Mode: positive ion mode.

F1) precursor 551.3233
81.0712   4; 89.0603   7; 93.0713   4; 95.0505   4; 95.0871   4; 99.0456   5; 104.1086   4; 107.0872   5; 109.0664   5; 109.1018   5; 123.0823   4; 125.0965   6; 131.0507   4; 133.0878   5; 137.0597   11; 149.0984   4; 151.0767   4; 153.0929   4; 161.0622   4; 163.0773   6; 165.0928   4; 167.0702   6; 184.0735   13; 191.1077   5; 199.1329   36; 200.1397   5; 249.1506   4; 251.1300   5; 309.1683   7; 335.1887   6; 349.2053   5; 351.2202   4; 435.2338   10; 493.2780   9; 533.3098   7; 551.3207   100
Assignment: Fragments with one fitting formula: 109.1018 C8H13+, 89.0603 C4H9O2+. Commonly read as 89.0603 (polyethylene glycol unit), though other structures fit. Formula: undetermined. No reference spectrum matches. RT = 220 s

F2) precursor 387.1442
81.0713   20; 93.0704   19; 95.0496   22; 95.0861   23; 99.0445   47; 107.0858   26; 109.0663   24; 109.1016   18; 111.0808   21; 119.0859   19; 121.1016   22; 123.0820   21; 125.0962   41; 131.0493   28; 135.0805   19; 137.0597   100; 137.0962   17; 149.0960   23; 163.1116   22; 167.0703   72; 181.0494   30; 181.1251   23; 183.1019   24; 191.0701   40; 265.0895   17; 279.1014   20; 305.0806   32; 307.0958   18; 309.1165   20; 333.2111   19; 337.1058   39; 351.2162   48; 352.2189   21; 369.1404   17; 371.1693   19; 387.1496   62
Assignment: Fragments with one fitting formula: 149.0960 C10H13O+, 137.0962 C9H13O+, 121.1016 C9H13+, 119.0859 C9H11+, 111.0808 C7H11O+, 109.1016 C8H13+, 107.0858 C8H11+, 99.0445 C5H7O2+, 95.0861 C7H11+, 95.0496 C6H7O+, 93.0704 C7H9+. Formula: undetermined. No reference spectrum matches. RT = 221 s

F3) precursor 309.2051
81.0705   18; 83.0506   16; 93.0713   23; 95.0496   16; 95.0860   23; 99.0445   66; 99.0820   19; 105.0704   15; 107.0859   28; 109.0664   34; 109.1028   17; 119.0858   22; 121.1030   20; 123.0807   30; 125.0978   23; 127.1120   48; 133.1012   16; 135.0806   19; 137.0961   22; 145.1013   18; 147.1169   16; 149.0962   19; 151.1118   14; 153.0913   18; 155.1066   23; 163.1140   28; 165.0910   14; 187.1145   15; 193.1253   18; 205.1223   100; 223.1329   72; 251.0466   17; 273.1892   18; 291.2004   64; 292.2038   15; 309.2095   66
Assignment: Fragments with one fitting formula: 155.1066 C9H15O2+, 151.1118 C10H15O+, 149.0962 C10H13O+, 147.1169 C11H15+, 145.1013 C11H13+, 137.0961 C9H13O+, 133.1012 C10H13+, 127.1120 C8H15O+, 119.0858 C9H11+, 107.0859 C8H11+, 105.0704 C8H9+, 99.0445 C5H7O2+, 95.0860 C7H11+, 95.0496 C6H7O+, 81.0705 C6H9+. Candidate ion formulas, none certain: C18H29O4+ (score 0.11, explains 63%). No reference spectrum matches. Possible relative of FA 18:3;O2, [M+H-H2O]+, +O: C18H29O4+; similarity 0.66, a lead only. RT = 223 s

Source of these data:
Listed for the study as a whole: Homo sapiens, environmental samples
Acquired on: Orbitrap (Q-Exactive)
Study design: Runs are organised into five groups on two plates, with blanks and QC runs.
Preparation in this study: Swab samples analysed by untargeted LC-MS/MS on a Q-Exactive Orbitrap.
Sample: material: swab
Repository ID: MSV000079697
